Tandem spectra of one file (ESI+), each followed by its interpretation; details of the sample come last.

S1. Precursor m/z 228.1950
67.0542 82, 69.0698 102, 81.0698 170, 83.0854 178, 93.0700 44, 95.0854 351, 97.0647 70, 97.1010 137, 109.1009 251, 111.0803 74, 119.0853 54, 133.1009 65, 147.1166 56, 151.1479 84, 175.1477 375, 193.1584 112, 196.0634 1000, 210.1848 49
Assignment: Best ion formula, uncertain: C13H26NO2+. Estimated probability 0.64. Elutes at 1028 s.
Annotated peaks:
  67.0542 = C5H7+
  69.0698 = C5H9+
  81.0698 = C6H9+
  83.0854 = C6H11+
  93.0700 = C7H9+
  95.0854 = C7H11+
  97.0647 = C6H9O+
  97.1010 = C7H13+
  109.1009 = C8H13+
  111.0803 = C7H11O+
  119.0853 = C9H11+
  133.1009 = C10H13+ (loss of C3H13NO2)
  147.1166 = C11H15+ (loss of C2H11NO2)
  151.1479 = C11H19+ (loss of C2H7NO2)
  175.1477 = C13H19+ (loss of 2 H2O + NH3)
  193.1584 = C13H21O+ (loss of H2O + NH3)
  210.1848 = C13H24NO+ (loss of H2O)

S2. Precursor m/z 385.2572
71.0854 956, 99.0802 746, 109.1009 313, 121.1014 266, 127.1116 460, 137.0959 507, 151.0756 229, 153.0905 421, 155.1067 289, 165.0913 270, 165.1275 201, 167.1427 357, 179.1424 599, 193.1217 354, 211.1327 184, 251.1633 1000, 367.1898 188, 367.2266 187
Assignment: Best ion formula, uncertain: C21H37O6+. Estimated probability 0.51. Elutes at 1025 s.
Annotated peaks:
  71.0854 = C5H11+
  99.0802 = C6H11O+
  109.1009 = C8H13+
  121.1014 = C9H13+
  127.1116 = C8H15O+
  137.0959 = C9H13O+
  151.0756 = C9H11O2+
  153.0905 = C9H13O2+
  155.1067 = C9H15O2+
  165.0913 = C10H13O2+
  165.1275 = C11H17O+
  167.1427 = C11H19O+
  179.1424 = C12H19O+
  193.1217 = C12H17O2+
  211.1327 = C12H19O3+
  251.1633 = C15H23O3+

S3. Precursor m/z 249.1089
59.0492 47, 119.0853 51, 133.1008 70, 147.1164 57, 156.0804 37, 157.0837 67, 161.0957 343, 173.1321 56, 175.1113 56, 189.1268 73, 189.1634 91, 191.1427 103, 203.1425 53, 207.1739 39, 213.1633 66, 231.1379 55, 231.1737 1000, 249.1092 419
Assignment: Composition C12H18NaO4+; not identified further. This ion alone may not settle the call. Elutes at 1037 s.

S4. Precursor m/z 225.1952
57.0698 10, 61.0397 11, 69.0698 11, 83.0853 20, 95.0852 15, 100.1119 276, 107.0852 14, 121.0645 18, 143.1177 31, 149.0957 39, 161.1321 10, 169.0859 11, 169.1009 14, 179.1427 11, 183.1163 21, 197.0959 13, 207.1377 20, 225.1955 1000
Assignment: [M+H]+ of C13H24N2O; best candidate, uncertain: Dicyclohexylurea, O=C(NC1CCCCC1)NC1CCCCC1. Estimated probability 0.58. Elutes at 1050 s.
Annotated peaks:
  83.0853 = C6H11+
  95.0852 = C7H11+
  100.1119 = C6H14N+
  107.0852 = C8H11+
  121.0645 = C8H9O+
  143.1177 = C7H15N2O+ (loss of C6H10)
  225.1955 = precursor
Ranked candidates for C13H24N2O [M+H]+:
  Dicyclohexylurea, O=C(NC1CCCCC1)NC1CCCCC1 (58%)
  none of these (42%)

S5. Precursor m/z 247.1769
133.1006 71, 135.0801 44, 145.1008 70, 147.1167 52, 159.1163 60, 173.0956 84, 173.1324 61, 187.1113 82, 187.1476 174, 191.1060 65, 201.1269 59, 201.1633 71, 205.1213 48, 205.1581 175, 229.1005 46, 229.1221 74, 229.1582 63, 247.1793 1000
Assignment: Unassigned. Elutes at 1042 s.

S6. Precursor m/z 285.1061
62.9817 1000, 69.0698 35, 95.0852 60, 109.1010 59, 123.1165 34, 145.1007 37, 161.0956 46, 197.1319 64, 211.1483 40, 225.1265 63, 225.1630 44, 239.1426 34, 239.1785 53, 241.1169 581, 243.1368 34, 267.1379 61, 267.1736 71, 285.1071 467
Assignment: Precursor loses CO2 to 241.1169. Fragments with one fitting formula: 95.0852 C7H11+. Elutes at 1056 s.

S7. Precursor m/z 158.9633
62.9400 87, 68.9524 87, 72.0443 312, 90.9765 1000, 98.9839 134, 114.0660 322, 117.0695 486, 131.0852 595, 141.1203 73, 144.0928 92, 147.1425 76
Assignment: Reads as inorganic or metal-containing ion. A better scan would help confirm this. Estimated probability 0.77. Elutes at 1061 s.

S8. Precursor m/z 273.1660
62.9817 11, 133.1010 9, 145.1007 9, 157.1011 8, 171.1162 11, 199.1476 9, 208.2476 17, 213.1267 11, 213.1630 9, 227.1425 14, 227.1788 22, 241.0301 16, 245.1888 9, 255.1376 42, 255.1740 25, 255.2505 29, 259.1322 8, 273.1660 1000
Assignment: Fragments with one fitting formula: 171.1162 C13H15+, 157.1011 C12H13+, 145.1007 C11H13+, 133.1010 C10H13+. Elutes at 1060 s.

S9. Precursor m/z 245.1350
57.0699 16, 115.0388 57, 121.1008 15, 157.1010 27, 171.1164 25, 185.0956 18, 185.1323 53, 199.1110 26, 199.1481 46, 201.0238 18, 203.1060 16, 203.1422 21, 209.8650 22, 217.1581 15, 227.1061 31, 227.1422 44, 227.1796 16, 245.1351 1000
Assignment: Fragments with one fitting formula: 171.1164 C13H15+, 157.1010 C12H13+, 121.1008 C9H13+, 57.0699 C4H9+. Elutes at 1035 s.

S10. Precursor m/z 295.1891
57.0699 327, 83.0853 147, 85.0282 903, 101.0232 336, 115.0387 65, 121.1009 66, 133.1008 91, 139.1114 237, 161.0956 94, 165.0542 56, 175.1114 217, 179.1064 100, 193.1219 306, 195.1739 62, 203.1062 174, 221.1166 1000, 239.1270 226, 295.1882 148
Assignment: Likely formula C17H26O4 ([M+H]+, ion C17H27O4+). Estimated probability 0.88. Elutes at 1069 s.
Annotated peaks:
  57.0699 = C4H9+
  83.0853 = C6H11+
  85.0282 = C4H5O2+
  101.0232 = C4H5O3+
  115.0387 = C5H7O3+
  121.1009 = C9H13+
  133.1008 = C10H13+
  139.1114 = C9H15O+
  161.0956 = C11H13O+
  165.0542 = C9H9O3+
  175.1114 = C12H15O+
  179.1064 = C11H15O2+
  193.1219 = C12H17O2+
  195.1739 = C13H23O+
  221.1166 = C13H17O3+ (loss of C4H10O)
  239.1270 = C13H19O4+ (loss of C4H8)
  295.1882 = precursor

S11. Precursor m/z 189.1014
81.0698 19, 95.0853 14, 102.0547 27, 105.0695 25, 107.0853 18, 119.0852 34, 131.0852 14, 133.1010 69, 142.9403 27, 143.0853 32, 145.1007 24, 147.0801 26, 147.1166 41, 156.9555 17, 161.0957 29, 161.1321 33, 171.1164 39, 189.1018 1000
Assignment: Best ion formula, uncertain: C11H13N2O+. Elutes at 1037 s.

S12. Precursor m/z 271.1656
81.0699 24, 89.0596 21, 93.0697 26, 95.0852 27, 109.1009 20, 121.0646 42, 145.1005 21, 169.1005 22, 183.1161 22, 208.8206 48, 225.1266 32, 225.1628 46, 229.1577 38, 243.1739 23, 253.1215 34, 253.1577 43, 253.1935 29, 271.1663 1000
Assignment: Best ion formula, uncertain: C16H24NaO2+. This ion alone may not settle the call. Estimated probability 0.75. Elutes at 1029 s.
Annotated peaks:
  81.0699 = C6H9+
  93.0697 = C7H9+
  95.0852 = C7H11+
  109.1009 = C8H13+
  121.0646 = C8H9O+
  145.1005 = C11H13+
  169.1005 = C13H13+
  183.1161 = C14H15+ (loss of C2H9NaO2)
  229.1577 = C16H21O+ (loss of H3NaO)
  271.1663 = precursor

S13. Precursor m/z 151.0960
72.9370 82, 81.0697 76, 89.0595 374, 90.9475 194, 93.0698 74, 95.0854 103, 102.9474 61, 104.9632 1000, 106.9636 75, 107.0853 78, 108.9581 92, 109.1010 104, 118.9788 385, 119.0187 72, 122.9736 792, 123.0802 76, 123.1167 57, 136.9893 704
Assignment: Likely formula C6H14O4 ([M+H]+, ion C6H15O4+). Much of the strong signal is not assigned to this ion. Elutes at 1063 s.

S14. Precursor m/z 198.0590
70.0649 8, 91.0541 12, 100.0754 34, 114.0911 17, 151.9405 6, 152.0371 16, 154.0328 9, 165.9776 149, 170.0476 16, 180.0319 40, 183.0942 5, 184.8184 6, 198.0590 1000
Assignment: Best ion formula, uncertain: C6H13FNO3S+. This spectrum alone may not be enough to confirm it. Elutes at 1039 s.

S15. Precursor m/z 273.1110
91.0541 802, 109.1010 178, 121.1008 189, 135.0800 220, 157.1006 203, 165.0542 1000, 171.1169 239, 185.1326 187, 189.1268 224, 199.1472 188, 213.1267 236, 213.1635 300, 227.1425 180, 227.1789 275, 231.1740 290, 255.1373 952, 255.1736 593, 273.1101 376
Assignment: Likely formula C16H16O4 ([M+H]+, ion C16H17O4+). Estimated probability 0.79. Elutes at 1043 s.
Annotated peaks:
  91.0541 = C7H7+
  109.1010 = C8H13+
  121.1008 = C9H13+
  135.0800 = C9H11O+
  157.1006 = C12H13+
  165.0542 = C9H9O3+
  171.1169 = C13H15+
  185.1326 = C14H17+ (loss of C2O4)
  189.1268 = C13H17O+ (loss of C3O3)
  273.1101 = precursor

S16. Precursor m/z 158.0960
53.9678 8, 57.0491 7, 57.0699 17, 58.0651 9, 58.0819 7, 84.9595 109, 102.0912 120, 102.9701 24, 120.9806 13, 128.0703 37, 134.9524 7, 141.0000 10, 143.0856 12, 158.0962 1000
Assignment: Best ion formula, uncertain: C11H12N+. This ion alone may not settle the call. Elutes at 1028 s.

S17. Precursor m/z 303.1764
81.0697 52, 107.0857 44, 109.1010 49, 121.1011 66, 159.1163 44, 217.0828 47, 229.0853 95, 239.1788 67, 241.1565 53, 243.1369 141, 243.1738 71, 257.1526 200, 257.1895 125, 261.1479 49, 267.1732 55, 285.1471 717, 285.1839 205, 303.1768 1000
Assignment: Best ion formula, uncertain: C13H28NaO6+. This ion alone may not settle the call. Elutes at 1038 s.

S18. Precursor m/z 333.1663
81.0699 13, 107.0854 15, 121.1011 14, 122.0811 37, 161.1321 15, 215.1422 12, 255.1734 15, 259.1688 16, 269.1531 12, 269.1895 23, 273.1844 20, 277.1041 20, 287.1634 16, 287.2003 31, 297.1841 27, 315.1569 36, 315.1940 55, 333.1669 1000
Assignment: Best ion formula, uncertain: C17H26NaO5+. Elutes at 1030 s.

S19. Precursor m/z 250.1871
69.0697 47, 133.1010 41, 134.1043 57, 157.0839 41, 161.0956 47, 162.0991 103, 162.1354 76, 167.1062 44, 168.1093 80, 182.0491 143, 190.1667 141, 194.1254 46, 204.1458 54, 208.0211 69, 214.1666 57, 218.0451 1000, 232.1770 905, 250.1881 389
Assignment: Precursor loses H2O to 232.1770, C2H4O2 to 190.1667. Elutes at 1045 s.

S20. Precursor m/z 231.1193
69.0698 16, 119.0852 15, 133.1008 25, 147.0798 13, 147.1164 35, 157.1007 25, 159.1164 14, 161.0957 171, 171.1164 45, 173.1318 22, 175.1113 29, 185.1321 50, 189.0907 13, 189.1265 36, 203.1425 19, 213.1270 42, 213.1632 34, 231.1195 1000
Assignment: Fragments with one fitting formula: 173.1318 C13H17+, 171.1164 C13H15+, 159.1164 C12H15+, 157.1007 C12H13+, 147.1164 C11H15+, 133.1008 C10H13+, 119.0852 C9H11+, 69.0698 C5H9+. Elutes at 1035 s.

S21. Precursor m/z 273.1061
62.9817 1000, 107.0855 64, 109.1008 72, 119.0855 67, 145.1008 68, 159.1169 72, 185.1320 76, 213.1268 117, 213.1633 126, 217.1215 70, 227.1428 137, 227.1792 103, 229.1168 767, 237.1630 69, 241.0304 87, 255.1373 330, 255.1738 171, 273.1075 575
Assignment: Precursor loses CO2 to 229.1168. Fragments with one fitting formula: 159.1169 C12H15+, 145.1008 C11H13+, 119.0855 C9H11+, 107.0855 C8H11+. Elutes at 1054 s.

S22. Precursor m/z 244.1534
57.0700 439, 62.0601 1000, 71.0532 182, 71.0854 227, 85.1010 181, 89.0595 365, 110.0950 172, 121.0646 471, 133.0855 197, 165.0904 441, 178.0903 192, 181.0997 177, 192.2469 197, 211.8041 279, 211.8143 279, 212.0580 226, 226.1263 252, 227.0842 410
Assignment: Composition C12H22NO4+; not identified further. A better scan would help confirm this. Estimated probability 0.97. Elutes at 1067 s.
Annotated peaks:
  57.0700 = C4H9+
  71.0854 = C5H11+
  85.1010 = C6H13+
  89.0595 = C4H9O2+
  121.0646 = C8H9O+
  133.0855 = C6H13O3+
  165.0904 = C10H13O2+ (loss of C2H9NO2)

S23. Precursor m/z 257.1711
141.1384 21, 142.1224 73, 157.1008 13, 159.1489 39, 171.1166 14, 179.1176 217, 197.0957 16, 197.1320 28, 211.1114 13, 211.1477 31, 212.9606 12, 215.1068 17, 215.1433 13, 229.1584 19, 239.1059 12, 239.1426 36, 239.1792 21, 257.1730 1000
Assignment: Best ion formula, uncertain: C12H26NaO4+. This ion alone may not settle the call. Elutes at 1034 s.

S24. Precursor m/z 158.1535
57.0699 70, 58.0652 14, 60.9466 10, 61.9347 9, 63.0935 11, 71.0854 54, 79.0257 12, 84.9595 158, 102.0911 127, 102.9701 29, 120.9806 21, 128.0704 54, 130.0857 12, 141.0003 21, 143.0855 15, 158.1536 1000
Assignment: Likely formula C9H19NO ([M+H]+, ion C9H20NO+). Elutes at 1045 s.

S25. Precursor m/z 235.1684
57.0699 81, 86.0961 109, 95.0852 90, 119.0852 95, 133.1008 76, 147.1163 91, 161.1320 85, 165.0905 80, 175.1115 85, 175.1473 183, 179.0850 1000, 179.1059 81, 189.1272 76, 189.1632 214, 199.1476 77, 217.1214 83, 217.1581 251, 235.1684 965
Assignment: Precursor loses H2O to 217.1581, CH2O2 to 189.1632, C2H4O2 to 175.1473. Fragments with one fitting formula: 161.1320 C12H17+, 147.1163 C11H15+, 133.1008 C10H13+, 119.0852 C9H11+, 95.0852 C7H11+, 86.0961 C5H12N+, 57.0699 C4H9+. Elutes at 1043 s.

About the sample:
Mass spectrometer: Q Exactive HF
Run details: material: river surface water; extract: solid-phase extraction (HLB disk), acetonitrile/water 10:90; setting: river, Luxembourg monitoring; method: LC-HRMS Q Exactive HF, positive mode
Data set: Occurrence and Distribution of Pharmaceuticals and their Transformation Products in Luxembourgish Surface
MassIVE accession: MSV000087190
